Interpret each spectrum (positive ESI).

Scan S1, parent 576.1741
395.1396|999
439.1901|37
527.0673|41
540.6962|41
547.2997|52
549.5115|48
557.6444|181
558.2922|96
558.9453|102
Ranked ion formulas (unconfirmed): C31H27N3NaO7+ 0.12. Eluted at 56.5 min. CE 35.

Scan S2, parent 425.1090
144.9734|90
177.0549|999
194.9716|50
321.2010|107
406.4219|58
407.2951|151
No confident match or formula. Eluted at 57.1 min. CE 35.

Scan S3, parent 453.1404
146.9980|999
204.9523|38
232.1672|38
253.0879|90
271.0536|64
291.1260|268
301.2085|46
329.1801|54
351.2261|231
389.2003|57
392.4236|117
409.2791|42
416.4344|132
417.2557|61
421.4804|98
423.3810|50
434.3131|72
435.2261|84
Not annotated. Eluted at 57.4 min. CE 35.

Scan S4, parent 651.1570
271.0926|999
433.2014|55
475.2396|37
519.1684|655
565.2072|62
Ion formula C29H31O17+; adduct and structure open. A better scan would help confirm this. Some main peaks are unassigned, so the spectrum may be mixed. Eluted at 57.5 min. CE 35.

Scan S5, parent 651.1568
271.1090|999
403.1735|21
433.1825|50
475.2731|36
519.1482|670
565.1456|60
Ion formula C29H31O17+; adduct and structure open. A better scan would help confirm this. Eluted at 57.5 min. CE 35.

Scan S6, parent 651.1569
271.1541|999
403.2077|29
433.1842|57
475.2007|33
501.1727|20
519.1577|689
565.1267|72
Ion formula C29H31O17+; adduct and structure open. A better scan would help confirm this. Confidence 0.97. Eluted at 57.6 min. CE 35.
Peak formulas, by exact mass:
  271.1541 C14H23O5+

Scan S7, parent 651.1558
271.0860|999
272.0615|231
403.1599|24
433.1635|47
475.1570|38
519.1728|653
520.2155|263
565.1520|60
Ion formula C29H31O17+; adduct and structure open. A better scan would help confirm this. Some main peaks are unassigned, so the spectrum may be mixed. Eluted at 57.8 min. CE 35.

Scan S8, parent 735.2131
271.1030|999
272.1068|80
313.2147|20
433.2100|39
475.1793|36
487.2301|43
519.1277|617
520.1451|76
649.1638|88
Ranked ion formulas (unconfirmed): C26H45N2O18P2+ 0.21. Eluted at 57.9 min. CE 35.

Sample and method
Listed for the study as a whole: Petroselinum crispum, blank sample
Instrument: LTQ-FT (Thermo Fisher Scientific)
This injection: organism: Petroselinum crispum; tissue: shoot; treatment: cultivation shelf grown; cultivar: Paramount
Title: LC-MS analysis of parsley
